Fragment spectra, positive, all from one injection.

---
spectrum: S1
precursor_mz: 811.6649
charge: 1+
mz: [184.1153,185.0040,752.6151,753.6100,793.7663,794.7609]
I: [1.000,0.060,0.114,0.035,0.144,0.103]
Tentative composition C47H92N2O6P+. This scan alone may not settle the call. Some main peaks are unassigned, so the spectrum may be mixed. It comes off at 22.2 min.

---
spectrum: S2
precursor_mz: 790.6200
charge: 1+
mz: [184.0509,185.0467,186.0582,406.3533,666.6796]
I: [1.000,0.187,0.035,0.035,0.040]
Tentatively the lipid PC 36:1 (C44H86NO8P, [M+H]+). What was isolated is the M+2 isotope of that ion. (p = 0.57). It comes off at 22.3 min.

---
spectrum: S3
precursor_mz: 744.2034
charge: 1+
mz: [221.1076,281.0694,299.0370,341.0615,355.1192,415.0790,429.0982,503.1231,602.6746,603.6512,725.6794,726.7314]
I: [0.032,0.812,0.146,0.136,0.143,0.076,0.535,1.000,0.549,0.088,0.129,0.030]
Reads as siloxane background ion. This scan alone may not settle the call. (p = 0.93). It comes off at 22.4 min.

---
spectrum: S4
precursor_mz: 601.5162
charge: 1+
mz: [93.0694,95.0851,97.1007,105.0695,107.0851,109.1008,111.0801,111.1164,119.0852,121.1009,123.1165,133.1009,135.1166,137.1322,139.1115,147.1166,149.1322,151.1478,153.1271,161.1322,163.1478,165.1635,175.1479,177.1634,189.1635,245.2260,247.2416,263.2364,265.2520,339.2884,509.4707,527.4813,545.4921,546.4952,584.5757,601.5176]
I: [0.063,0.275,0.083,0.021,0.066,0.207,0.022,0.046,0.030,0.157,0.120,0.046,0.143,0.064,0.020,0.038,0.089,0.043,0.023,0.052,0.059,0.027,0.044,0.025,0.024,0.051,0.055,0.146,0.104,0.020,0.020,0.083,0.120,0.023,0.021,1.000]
annotation: ["C7H9+","C7H11+","C7H13+","C8H9+","C8H11+","C8H13+","C7H11O+","C8H15+","C9H11+","C9H13+","C9H15+","C10H13+","C10H15+","C10H17+","C9H15O+","C11H15+","C11H17+","C11H19+","C10H17O+","C12H17+","C12H19+","C12H21+","C13H19+","C13H21+","C14H21+","C18H29+","C18H31+","C18H31O+","C18H33O+","C21H39O3+","C36H61O+ (loss of C3H8O3)","C36H63O2+ (loss of C3H6O2)","C36H65O3+ (loss of C3H4O)",null,null,"C39H69O4+ (precursor)"]
Tentative composition C39H69O4+. (p = 0.85). It comes off at 22.5 min.

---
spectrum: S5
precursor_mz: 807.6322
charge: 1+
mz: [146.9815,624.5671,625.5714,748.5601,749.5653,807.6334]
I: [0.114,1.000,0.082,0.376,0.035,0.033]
annotation: ["C2H5NaO4P+","C40H75NNaO2+ (loss of C5H14NO4P)",null,"C42H80NNaO6P+ (loss of C3H9N)",null,"C45H89N2NaO6P+ (precursor)"]
Tentatively the lipid SM 40:2;O2 (C45H89N2O6P, [M+Na]+). (p = 0.51). It comes off at 22.3 min.

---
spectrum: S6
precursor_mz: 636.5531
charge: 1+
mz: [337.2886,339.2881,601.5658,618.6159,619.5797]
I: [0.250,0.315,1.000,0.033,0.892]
Tentative composition C39H74NO5+. Some main peaks are unassigned, so the spectrum may be mixed. It comes off at 22.5 min.

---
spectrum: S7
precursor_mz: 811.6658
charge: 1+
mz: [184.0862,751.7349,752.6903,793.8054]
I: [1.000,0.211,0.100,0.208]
Probably SM 42:3;O2, C47H91N2O6P, as [M+H]+. This scan alone may not settle the call. (p = 0.74). It comes off at 22.5 min.

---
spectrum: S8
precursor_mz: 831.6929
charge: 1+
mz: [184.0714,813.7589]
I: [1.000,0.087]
Tentative composition C47H96N2O7P+. It comes off at 22.6 min.

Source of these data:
Organism or sample type: Homo sapiens
Mass spectrometer: LTQ Velos ETD
Clinical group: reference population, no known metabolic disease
Method: LC-MS/MS lipidomics positive mode
Material: blood plasma
Dataset: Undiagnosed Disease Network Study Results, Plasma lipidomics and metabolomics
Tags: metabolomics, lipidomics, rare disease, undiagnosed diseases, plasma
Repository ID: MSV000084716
